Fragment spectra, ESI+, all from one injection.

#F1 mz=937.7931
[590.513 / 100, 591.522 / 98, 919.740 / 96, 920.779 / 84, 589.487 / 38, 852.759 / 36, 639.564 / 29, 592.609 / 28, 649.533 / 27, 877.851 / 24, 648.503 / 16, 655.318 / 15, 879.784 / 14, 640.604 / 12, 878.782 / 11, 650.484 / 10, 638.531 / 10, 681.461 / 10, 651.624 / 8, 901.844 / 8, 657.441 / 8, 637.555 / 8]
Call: The ion is C59H105N2O6+. Another ion of the same compound would help confirm this. It comes off at 27.0 min.

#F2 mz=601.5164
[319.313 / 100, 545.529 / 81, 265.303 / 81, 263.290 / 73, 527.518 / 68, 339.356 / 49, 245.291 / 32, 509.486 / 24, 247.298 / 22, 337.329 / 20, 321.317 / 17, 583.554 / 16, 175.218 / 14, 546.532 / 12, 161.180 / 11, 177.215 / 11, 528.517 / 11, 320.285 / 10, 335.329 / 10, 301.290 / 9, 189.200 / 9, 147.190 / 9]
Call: Ion formula probably C39H69O4+. A better scan would help confirm this. Some main peaks are unassigned, so the spectrum may be mixed. It comes off at 27.5 min.

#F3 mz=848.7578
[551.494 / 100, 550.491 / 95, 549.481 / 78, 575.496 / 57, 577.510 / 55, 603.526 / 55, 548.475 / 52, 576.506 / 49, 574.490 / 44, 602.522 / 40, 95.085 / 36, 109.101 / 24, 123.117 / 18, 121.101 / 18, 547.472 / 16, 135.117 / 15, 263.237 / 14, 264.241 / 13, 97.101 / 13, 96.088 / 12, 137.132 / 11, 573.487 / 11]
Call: Ion formula probably C53H100NO6+. What was isolated is the M+2 isotope of that ion. It comes off at 27.0 min.

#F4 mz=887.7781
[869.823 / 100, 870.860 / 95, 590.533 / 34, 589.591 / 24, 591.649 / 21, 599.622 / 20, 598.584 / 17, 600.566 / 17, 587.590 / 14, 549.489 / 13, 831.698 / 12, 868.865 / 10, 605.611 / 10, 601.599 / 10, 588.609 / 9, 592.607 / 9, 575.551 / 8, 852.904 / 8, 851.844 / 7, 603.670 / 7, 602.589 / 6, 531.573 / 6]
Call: Ion formula probably C55H103N2O6+. Another ion of the same compound would help confirm this. It comes off at 27.1 min.

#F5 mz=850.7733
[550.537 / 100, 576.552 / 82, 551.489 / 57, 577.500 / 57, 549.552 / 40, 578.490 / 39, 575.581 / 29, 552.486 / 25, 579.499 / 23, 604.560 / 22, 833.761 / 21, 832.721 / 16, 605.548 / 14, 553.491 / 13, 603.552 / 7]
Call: Ion formula probably C53H102NO6+. What was isolated is the M+2 isotope of that ion. It comes off at 27.5 min.

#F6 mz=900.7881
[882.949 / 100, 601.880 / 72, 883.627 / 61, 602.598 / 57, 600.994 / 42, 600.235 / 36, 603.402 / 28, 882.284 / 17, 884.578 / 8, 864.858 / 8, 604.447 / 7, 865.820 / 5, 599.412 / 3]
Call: Ion formula probably C57H104NO6+. What was isolated is the M+2 isotope of that ion. It comes off at 27.1 min.

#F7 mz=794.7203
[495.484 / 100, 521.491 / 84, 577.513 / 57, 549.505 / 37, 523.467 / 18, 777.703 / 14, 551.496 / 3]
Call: The ion is C49H96NO6+. A better scan would help confirm this. It comes off at 27.0 min.

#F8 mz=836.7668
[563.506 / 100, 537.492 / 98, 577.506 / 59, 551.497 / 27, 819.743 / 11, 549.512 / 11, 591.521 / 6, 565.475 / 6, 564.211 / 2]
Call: The ion is C52H102NO6+. A better scan would help confirm this. It comes off at 27.8 min.

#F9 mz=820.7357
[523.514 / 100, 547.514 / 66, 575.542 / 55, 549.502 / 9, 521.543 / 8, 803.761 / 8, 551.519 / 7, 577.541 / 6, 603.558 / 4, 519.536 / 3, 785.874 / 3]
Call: Ion formula probably C51H98NO6+. A better scan would help confirm this. It comes off at 27.1 min.

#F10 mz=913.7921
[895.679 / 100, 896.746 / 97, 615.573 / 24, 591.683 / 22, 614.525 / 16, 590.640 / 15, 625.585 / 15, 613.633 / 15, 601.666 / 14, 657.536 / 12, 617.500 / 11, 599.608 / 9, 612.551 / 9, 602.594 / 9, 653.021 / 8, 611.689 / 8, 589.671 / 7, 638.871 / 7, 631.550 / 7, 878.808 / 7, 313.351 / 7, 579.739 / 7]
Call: The ion is C57H105N2O6+. Another ion of the same compound would help confirm this. It comes off at 27.1 min.

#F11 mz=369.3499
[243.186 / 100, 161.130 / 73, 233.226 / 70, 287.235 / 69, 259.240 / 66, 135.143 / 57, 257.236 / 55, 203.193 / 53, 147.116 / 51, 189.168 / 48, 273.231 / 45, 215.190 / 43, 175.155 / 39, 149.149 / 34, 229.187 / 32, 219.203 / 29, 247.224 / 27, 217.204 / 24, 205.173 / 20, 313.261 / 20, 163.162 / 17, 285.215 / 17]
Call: Ion formula probably C27H45+. A better scan would help confirm this. Some main peaks are unassigned, so the spectrum may be mixed. It comes off at 27.7 min.

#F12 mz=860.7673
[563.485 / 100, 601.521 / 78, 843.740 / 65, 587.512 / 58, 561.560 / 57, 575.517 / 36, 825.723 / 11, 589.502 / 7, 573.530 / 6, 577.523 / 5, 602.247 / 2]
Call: The ion is C54H102NO6+. It comes off at 27.3 min.

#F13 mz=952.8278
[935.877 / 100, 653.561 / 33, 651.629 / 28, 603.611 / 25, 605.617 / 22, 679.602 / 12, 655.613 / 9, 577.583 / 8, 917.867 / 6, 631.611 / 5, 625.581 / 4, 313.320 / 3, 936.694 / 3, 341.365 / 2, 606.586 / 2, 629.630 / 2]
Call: Ion formula probably C61H110NO6+. It comes off at 27.8 min.

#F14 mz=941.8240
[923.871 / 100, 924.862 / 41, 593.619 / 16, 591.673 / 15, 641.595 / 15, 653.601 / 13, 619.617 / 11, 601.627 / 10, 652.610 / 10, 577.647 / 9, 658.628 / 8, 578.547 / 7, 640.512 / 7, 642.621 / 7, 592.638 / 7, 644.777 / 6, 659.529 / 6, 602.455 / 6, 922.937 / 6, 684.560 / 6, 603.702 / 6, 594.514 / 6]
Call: The ion is C59H109N2O6+. Another ion of the same compound would help confirm this. It comes off at 27.6 min.

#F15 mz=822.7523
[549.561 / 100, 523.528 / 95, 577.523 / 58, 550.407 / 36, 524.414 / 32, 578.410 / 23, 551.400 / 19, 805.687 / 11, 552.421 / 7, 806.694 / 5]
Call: Ion formula probably C51H100NO6+. A better scan would help confirm this. It comes off at 27.5 min.

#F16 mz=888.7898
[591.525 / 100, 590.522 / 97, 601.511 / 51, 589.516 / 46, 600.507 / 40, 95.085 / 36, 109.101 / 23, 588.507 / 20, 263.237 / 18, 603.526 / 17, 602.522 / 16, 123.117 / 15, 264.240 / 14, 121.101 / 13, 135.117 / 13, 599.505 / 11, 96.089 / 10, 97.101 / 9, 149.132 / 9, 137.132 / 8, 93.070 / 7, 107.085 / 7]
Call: The ion is C56H104NO6+. What was isolated is the M+2 isotope of that ion. It comes off at 27.4 min.

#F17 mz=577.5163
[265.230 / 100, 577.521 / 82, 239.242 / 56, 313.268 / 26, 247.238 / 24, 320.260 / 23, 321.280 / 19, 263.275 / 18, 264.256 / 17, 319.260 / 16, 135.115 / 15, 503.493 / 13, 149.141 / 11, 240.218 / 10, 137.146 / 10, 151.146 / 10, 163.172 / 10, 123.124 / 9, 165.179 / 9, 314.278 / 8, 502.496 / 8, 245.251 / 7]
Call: The ion is C37H69O4+. A better scan would help confirm this. Some main peaks are unassigned, so the spectrum may be mixed. It comes off at 27.6 min.

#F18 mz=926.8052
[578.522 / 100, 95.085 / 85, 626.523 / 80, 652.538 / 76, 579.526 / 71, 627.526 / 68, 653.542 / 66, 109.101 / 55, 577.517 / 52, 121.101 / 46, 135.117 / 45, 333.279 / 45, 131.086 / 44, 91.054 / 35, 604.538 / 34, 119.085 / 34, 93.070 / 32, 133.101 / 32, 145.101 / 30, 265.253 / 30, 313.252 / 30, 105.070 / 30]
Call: The ion is C59H106NO6+. Class: Glycerolipids. What was isolated is the M+2 isotope of that ion. It comes off at 27.4 min.

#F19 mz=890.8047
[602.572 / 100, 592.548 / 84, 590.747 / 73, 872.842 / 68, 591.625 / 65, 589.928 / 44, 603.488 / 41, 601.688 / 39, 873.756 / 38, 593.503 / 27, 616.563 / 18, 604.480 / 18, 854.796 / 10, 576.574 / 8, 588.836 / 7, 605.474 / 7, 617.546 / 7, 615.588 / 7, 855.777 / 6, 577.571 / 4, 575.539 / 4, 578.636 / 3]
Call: Ion formula probably C56H106NO6+. What was isolated is the M+2 isotope of that ion. It comes off at 27.8 min.

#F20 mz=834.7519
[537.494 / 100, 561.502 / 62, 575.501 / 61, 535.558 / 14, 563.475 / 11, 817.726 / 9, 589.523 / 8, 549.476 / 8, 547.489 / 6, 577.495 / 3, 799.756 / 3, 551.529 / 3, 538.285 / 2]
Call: The ion is C52H100NO6+. A better scan would help confirm this. It comes off at 27.3 min.

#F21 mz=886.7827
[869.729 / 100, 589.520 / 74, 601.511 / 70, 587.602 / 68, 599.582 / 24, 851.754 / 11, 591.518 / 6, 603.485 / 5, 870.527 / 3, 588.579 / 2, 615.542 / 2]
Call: The ion is C56H104NO6+. It comes off at 27.3 min.

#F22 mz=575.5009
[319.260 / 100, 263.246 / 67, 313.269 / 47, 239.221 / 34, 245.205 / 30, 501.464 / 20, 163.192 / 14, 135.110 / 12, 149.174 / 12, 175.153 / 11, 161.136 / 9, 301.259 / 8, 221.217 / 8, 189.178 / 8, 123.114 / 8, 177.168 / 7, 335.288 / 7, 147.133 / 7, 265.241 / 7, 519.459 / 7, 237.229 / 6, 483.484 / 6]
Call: The ion is C37H67O4+. A better scan would help confirm this. Some main peaks are unassigned, so the spectrum may be mixed. It comes off at 27.6 min.

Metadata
Organism: Homo sapiens
Sample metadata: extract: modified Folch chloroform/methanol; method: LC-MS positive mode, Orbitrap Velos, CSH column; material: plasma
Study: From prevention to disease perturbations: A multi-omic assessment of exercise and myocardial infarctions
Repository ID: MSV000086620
